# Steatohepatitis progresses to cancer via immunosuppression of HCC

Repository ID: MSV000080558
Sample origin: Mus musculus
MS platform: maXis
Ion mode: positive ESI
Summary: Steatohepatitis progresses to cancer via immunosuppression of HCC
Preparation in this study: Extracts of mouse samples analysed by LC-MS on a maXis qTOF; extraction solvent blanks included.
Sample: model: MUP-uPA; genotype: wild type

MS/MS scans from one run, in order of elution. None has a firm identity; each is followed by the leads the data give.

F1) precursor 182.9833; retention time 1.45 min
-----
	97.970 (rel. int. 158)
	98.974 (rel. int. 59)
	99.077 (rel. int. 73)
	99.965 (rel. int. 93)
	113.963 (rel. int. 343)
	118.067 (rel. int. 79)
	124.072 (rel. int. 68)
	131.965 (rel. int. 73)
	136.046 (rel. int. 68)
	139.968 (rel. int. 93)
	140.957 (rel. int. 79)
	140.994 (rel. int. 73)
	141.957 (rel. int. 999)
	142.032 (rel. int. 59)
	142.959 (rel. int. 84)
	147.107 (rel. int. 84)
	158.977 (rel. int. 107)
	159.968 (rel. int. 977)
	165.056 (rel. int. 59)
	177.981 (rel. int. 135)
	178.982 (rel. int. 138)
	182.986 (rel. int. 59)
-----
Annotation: Likely inorganic or metal-containing ion.

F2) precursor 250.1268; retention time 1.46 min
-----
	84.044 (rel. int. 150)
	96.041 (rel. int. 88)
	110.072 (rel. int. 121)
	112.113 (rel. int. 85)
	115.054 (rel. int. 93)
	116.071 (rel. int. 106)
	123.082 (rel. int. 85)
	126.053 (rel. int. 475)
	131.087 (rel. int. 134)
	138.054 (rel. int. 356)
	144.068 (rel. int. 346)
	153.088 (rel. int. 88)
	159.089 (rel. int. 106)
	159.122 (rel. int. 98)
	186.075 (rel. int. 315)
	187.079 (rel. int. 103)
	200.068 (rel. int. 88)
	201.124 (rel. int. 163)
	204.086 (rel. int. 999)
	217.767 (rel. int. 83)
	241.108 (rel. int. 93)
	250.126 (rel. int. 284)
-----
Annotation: Tentatively CCOC1OC(CO)C(O)C(O)C1NC(C)=O (C10H19NO6, [M+H]+). A better scan would help confirm this.
Structure candidates for C10H19NO6 [M+H]+, most likely first: CCOC1OC(CO)C(O)C(O)C1NC(C)=O: 0.54 | COC1OC(CO)C(O)C(OC)C1NC(C)=O: 0.04 | none of these: 0.42

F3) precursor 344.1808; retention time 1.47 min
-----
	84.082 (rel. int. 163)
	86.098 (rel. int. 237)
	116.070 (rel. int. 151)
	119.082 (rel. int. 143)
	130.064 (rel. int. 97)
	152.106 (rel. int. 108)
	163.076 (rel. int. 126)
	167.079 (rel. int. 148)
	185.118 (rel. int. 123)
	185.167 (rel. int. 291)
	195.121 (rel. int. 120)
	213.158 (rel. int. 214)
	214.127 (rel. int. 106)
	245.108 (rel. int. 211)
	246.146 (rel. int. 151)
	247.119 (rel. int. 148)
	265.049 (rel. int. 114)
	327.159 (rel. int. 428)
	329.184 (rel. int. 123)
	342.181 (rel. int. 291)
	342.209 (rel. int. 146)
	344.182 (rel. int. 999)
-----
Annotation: Small ions: 116.070 C5H10NO2+, 84.082 C5H10N+. Commonly read as 84.082 (lysine or pipecolate immonium), though other structures fit.

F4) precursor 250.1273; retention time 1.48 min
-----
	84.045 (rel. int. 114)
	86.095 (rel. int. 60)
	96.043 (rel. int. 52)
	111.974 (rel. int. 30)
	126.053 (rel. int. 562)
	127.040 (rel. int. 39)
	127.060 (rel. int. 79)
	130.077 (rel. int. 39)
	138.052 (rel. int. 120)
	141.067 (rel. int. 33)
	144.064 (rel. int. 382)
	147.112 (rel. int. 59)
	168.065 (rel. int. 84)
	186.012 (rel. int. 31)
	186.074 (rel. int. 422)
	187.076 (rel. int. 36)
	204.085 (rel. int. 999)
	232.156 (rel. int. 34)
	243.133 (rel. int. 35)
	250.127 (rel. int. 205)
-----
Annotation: Neutral losses: C2H6O to 204.085. Fragment formulas: 204.085 C8H14NO5+, 126.053 C6H8NO2+. Tentatively CCOC1OC(CO)C(O)C(O)C1NC(C)=O (C10H19NO6, [M+H]+).
Structure candidates for C10H19NO6 [M+H]+, most likely first: CCOC1OC(CO)C(O)C(O)C1NC(C)=O: 0.60 | none of these: 0.40

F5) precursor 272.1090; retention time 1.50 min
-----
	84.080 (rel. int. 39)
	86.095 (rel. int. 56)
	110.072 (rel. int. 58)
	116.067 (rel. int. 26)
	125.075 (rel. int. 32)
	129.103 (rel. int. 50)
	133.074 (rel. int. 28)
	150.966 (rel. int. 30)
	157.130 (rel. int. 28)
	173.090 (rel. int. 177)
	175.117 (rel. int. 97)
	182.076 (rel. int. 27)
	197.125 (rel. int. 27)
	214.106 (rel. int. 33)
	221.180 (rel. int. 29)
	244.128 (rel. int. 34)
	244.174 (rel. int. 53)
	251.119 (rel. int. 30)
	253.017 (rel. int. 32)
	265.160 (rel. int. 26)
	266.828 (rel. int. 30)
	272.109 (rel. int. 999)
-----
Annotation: Ion formula C10H19NNaO6+; adduct and structure open. Another ion of the same compound would help confirm this.

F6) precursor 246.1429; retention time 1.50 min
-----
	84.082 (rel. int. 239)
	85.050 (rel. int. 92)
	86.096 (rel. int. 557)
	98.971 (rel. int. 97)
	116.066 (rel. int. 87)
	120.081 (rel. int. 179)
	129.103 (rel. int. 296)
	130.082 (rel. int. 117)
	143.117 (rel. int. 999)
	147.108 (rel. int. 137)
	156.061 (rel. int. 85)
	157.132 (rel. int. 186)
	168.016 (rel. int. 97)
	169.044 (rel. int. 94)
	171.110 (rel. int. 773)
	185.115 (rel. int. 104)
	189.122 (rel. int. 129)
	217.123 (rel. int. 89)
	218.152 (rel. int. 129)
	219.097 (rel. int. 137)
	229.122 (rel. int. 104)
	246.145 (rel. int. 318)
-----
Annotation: Neutral losses: C2H5NO2 to 171.110. C10H20N3O4+; most likely C10H19N3O4 as [M+H]+. No structure assigned. A better scan would help confirm this.

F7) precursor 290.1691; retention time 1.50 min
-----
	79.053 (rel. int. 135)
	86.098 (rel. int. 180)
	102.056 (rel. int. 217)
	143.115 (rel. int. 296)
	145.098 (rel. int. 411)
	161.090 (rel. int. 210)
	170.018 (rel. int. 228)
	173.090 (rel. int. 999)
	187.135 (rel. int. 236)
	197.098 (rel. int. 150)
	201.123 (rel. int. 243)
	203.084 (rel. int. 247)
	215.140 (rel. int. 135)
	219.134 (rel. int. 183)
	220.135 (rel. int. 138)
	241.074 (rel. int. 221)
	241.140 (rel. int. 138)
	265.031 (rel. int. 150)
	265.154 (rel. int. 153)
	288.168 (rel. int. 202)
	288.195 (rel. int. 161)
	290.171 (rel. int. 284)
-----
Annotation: Ion formula probably C12H24N3O5+. A better scan would help confirm this.

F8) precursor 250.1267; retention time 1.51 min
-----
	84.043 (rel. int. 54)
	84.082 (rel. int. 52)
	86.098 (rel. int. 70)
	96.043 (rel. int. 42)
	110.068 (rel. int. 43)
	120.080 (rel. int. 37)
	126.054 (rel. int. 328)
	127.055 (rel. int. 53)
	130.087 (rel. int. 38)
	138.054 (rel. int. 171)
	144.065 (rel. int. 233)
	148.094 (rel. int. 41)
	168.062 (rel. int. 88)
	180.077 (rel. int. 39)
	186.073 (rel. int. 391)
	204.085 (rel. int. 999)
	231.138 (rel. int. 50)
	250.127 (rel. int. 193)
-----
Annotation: Neutral losses: C2H6O to 204.085. Main product ions: 204.085 C8H14NO5+, 144.065 C6H10NO3+, 138.054 C7H8NO2+, 126.054 C6H8NO2+, 84.082 C5H10N+, 84.043 C4H6NO+. Tentatively CCOC1OC(CO)C(O)C(O)C1NC(C)=O (C10H19NO6, [M+H]+). Likely class: Organooxygen compounds.
Structure candidates for C10H19NO6 [M+H]+, most likely first: CCOC1OC(CO)C(O)C(O)C1NC(C)=O: 0.60 | none of these: 0.40

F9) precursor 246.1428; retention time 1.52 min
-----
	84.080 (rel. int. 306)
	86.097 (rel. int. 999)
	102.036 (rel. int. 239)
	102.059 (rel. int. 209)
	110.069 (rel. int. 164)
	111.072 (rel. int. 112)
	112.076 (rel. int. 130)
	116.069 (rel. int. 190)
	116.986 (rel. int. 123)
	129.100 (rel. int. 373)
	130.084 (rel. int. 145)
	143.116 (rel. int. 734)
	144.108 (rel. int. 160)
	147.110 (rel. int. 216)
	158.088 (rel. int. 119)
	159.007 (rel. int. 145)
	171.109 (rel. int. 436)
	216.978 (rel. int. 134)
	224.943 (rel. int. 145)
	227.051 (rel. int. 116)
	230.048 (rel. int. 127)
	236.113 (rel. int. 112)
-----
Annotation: Neutral losses: C2H5NO2 to 171.109. Main product ions: 143.116 C7H15N2O+, 129.100 C6H13N2O+, 86.097 C5H12N+, 84.080 C5H10N+. Ion formula probably C10H20N3O4+. Likely class: Carboxylic acids and derivatives.
Structure candidates for C10H19N3O4 [M+H]+, most likely first: Gly-Leu-Gly, CC(C)CC(NC(=O)CN)C(=O)NCC(=O)O: 0.32 | none of these: 0.68

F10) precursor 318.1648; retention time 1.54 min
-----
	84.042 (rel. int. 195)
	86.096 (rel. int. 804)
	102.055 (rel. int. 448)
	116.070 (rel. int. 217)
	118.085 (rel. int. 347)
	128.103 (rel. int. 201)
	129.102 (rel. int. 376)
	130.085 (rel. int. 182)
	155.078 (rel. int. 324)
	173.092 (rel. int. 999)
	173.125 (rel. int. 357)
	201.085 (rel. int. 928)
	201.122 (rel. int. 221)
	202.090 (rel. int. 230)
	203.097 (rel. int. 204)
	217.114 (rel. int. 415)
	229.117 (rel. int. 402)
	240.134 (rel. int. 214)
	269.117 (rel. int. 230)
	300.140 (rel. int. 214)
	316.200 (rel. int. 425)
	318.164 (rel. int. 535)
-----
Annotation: Fragment formulas: 229.117 C10H17N2O4+, 201.085 C8H13N2O4+, 173.092 C7H13N2O3+, 129.102 C6H13N2O+, 102.055 C4H8NO2+, 86.096 C5H12N+. Ion formula probably C13H24N3O6+.

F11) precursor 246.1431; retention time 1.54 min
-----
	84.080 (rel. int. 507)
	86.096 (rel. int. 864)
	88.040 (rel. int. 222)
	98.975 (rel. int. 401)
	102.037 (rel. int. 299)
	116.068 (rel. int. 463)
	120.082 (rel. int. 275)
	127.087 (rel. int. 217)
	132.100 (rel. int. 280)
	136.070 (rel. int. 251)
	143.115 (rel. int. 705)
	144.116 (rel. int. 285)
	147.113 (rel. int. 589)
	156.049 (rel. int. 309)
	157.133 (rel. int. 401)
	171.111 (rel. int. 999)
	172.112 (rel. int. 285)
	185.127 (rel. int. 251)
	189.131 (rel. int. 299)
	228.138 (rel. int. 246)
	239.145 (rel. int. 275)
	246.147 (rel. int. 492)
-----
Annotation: Neutral losses: C2H5NO2 to 171.111. Ion formula probably C10H20N3O4+. A better scan would help confirm this.
Structure candidates for C10H19N3O4 [M+H]+, most likely first: Gly-Leu-Gly, CC(C)CC(NC(=O)CN)C(=O)NCC(=O)O: 0.17 | Gly-Gly-Ile, CCC(C)C(NC(=O)CNC(=O)CN)C(=O)O: 0.06 | none of these: 0.77

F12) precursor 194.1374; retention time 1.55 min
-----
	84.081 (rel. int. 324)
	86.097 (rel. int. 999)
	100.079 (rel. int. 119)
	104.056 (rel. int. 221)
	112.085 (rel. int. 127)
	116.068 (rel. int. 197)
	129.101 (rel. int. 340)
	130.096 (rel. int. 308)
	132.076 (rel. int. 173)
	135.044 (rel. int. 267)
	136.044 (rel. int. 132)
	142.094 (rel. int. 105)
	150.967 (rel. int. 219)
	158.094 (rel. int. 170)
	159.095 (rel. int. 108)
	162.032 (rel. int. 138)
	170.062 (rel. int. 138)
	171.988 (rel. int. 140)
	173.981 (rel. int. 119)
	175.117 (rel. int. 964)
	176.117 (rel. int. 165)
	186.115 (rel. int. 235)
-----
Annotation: Small ions: 86.097 C5H12N+. Commonly read as 86.097 (leucine or isoleucine immonium), though other structures fit.

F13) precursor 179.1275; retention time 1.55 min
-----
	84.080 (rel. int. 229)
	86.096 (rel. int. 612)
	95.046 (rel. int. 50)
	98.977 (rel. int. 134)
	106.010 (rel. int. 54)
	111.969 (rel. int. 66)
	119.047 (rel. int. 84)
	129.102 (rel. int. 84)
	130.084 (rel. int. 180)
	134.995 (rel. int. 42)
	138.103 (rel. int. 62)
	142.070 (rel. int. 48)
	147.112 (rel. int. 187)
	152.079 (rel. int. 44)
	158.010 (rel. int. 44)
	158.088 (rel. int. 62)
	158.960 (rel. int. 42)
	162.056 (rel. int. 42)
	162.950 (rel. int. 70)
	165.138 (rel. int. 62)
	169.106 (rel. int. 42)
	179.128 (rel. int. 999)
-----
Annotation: Small ions: 86.096 C5H12N+, 84.080 C5H10N+. Commonly read as 86.096 (leucine or isoleucine immonium), 84.080 (lysine or pipecolate immonium), though other structures fit.

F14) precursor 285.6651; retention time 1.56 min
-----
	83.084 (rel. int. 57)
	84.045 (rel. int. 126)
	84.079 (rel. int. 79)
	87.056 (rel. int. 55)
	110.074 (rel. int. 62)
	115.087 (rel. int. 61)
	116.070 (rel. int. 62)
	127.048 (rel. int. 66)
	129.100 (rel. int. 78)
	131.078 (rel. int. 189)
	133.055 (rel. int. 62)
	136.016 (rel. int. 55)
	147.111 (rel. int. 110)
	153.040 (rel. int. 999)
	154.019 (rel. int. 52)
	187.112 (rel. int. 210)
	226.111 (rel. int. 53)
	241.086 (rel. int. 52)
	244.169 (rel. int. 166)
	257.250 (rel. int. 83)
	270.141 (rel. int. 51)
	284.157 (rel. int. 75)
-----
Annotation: Small ions: 84.079 C5H10N+, 84.045 C4H6NO+, 83.084 C6H11+.

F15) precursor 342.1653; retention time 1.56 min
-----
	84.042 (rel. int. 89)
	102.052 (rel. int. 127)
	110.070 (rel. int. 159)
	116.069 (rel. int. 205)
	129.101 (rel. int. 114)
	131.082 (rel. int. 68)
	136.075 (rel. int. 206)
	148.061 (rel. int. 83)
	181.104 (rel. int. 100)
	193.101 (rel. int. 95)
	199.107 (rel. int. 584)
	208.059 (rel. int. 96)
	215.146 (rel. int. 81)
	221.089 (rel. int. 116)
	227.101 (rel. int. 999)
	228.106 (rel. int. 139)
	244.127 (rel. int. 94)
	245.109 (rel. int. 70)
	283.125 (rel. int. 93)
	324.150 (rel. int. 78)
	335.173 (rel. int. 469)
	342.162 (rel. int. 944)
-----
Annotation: C15H24N3O6+; most likely C15H23N3O6 as [M+H]+. No structure assigned. A better scan would help confirm this.
Structure candidates for C15H23N3O6 [M+H]+, most likely first: Pro-Glu-Pro, O=C(O)CCC(NC(=O)C1CCCN1)C(=O)N1CCCC1C(=O)O: 0.20 | none of these: 0.80
